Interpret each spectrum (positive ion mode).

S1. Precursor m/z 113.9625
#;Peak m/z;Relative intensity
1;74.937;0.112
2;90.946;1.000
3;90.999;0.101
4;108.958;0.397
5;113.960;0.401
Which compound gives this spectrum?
Probably not a sample metabolite as such: iron adduct ion, FeC2H4NO+. This scan alone may not settle the call. (p = 0.94). RT 12.3 min.

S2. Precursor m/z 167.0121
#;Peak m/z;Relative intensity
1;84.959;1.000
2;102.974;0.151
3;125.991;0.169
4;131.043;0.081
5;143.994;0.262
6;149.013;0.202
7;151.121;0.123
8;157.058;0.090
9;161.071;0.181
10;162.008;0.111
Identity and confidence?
Probably not a sample metabolite as such: calcium adduct ion, CaC5H7N2O2+. This scan alone may not settle the call. (p = 0.87). RT 12.4 min.

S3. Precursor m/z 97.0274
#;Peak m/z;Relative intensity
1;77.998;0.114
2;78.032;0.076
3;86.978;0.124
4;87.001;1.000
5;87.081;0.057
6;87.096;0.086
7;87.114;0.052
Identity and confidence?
Best ion formula, uncertain: C5H5O2+. This scan alone may not settle the call. RT 12.4 min.

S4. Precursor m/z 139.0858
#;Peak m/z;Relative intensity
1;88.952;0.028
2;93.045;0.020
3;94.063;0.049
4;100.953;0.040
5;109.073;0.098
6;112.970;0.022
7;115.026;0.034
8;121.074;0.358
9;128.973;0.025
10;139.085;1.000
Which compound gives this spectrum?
C7H11N2O+; most likely C7H10N2O as [M+H]+. No structure assigned. This scan alone may not settle the call. (p = 0.88). RT 12.4 min.
Peaks:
  139.085 C7H11N2O+ precursor
  121.074 C7H9N2+
  94.063 C6H8N+
  93.045 C5H5N2+

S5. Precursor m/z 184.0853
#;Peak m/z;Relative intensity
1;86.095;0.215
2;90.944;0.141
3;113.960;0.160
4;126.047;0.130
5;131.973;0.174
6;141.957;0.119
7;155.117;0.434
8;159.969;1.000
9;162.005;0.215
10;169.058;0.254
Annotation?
Likely inorganic or metal-containing ion. This scan alone may not settle the call. (p = 0.77). RT 12.5 min.

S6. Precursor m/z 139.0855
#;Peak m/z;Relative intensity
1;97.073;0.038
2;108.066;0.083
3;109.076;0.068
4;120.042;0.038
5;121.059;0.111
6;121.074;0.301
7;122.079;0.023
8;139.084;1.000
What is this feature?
Neutral losses: H2O to 121.074, CH2O to 109.076. RT 12.5 min.

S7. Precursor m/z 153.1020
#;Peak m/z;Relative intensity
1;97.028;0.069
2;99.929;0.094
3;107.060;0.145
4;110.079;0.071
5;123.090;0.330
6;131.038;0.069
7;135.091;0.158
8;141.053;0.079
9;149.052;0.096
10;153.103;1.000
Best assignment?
C8H13N2O+; most likely C8H12N2O as [M+H]+. No structure assigned. RT 12.5 min.

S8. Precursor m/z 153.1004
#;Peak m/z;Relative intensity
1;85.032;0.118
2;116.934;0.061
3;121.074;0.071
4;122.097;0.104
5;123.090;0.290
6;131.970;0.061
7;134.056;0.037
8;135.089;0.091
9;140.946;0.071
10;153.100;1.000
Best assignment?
Neutral losses: H2O to 135.089, CH2O to 123.090, CH4O to 121.074. RT 12.5 min.

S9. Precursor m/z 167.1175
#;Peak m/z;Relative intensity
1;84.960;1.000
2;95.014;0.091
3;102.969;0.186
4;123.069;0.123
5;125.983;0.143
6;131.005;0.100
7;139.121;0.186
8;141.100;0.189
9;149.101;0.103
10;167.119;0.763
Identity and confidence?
Best ion formula, uncertain: C9H15N2O+. This scan alone may not settle the call. Much of the strong signal is not assigned to this ion. RT 12.6 min.

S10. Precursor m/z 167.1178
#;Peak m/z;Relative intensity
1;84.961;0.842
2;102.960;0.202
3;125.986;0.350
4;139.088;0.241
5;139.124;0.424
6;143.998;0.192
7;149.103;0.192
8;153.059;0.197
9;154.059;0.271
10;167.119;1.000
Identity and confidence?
Best ion formula, uncertain: C9H15N2O+. This scan alone may not settle the call. Much of the strong signal is not assigned to this ion. RT 12.6 min.

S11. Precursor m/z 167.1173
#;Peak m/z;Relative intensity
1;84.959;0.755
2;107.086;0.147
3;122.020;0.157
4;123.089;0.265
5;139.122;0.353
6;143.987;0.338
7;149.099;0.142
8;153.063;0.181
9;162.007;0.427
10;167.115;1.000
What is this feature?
Neutral losses: CO to 139.122. Fragments with one fitting formula: 107.086 C8H11+. RT 12.6 min.

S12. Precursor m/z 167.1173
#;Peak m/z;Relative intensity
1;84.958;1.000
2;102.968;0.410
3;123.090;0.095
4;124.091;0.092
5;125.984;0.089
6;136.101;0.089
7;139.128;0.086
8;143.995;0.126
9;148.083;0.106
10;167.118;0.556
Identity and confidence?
Best ion formula, uncertain: C9H15N2O+. This scan alone may not settle the call. Much of the strong signal is not assigned to this ion. RT 12.7 min.

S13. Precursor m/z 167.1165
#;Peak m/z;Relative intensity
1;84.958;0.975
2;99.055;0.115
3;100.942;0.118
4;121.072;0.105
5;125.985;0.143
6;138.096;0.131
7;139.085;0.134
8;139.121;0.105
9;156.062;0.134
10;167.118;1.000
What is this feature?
Best ion formula, uncertain: C9H15N2O+. This scan alone may not settle the call. Much of the strong signal is not assigned to this ion. RT 12.7 min.

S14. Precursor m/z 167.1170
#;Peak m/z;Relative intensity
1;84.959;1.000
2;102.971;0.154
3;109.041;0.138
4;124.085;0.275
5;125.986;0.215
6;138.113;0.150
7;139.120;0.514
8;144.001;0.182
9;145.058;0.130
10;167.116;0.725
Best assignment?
Best ion formula, uncertain: C9H15N2O+. This scan alone may not settle the call. Much of the strong signal is not assigned to this ion. RT 12.7 min.

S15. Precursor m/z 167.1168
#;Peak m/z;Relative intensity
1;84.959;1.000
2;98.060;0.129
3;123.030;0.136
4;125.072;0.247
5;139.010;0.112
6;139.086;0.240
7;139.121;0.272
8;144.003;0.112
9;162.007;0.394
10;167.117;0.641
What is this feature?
Best ion formula, uncertain: C9H15N2O+. This scan alone may not settle the call. RT 12.7 min.

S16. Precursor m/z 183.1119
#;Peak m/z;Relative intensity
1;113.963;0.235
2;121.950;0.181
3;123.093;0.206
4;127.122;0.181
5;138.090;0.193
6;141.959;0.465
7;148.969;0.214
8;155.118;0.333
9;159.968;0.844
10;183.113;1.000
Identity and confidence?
Best ion formula, uncertain: C9H15N2O2+. This scan alone may not settle the call. Much of the strong signal is not assigned to this ion. RT 12.7 min.

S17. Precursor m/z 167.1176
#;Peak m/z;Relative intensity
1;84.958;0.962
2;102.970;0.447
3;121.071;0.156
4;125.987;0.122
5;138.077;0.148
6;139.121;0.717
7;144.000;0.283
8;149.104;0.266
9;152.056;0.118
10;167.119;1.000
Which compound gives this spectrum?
Best ion formula, uncertain: C9H15N2O+. This scan alone may not settle the call. RT 12.8 min.

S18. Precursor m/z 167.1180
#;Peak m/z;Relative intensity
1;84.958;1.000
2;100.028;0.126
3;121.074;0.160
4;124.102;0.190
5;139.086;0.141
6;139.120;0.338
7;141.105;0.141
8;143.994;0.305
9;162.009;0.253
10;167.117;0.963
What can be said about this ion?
Best ion formula, uncertain: C9H15N2O+. This scan alone may not settle the call. Much of the strong signal is not assigned to this ion. RT 12.8 min.

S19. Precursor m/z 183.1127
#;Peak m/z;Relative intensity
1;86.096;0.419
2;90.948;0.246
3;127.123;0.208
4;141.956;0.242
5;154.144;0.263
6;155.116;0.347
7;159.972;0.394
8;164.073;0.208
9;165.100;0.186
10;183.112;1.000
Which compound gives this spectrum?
Best ion formula, uncertain: C9H15N2O2+. Much of the strong signal is not assigned to this ion. RT 12.8 min.

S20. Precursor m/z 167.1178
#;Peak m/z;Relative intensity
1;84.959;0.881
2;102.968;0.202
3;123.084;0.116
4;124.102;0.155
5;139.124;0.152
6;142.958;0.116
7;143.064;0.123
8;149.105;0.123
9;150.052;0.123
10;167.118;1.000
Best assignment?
Best ion formula, uncertain: C9H15N2O+. This scan alone may not settle the call. Much of the strong signal is not assigned to this ion. RT 12.8 min.

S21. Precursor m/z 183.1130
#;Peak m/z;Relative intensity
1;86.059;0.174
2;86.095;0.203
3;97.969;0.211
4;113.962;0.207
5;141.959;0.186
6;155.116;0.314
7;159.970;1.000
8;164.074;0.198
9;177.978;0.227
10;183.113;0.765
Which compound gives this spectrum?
Best ion formula, uncertain: C9H15N2O2+. This scan alone may not settle the call. Much of the strong signal is not assigned to this ion. RT 12.8 min.

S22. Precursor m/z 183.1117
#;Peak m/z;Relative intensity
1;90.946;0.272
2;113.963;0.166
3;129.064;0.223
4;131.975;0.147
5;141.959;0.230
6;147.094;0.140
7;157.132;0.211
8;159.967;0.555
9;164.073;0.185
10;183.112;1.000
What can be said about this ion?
Best ion formula, uncertain: C9H15N2O2+. This scan alone may not settle the call. Much of the strong signal is not assigned to this ion. RT 12.8 min.

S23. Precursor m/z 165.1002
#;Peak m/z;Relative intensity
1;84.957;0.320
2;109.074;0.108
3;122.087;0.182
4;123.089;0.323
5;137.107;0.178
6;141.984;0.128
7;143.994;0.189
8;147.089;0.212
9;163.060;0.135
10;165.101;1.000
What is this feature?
Neutral losses: H2O to 147.089, C2H2O to 123.089. RT 12.9 min.

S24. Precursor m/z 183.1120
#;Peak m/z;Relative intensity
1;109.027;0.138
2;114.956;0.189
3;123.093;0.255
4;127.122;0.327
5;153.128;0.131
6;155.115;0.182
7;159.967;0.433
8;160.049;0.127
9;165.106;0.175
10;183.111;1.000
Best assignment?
Best ion formula, uncertain: C9H15N2O2+. This scan alone may not settle the call. Much of the strong signal is not assigned to this ion. RT 12.9 min.

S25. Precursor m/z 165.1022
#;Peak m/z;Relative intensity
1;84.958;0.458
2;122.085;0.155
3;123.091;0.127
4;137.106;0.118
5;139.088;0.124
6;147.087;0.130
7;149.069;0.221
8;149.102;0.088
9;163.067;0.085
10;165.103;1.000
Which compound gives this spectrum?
Best ion formula, uncertain: C9H13N2O+. RT 13.0 min.

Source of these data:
Sample origin: Escherichia coli
MS platform: maXis 4G
Preparation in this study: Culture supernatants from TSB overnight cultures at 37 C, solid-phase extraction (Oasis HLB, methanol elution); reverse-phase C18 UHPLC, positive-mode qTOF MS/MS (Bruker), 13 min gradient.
Medium: tryptic soy broth
Material: culture supernatant
Extract: solid-phase extraction, methanol eluate
Study: AMG Bloom Attack
Accession: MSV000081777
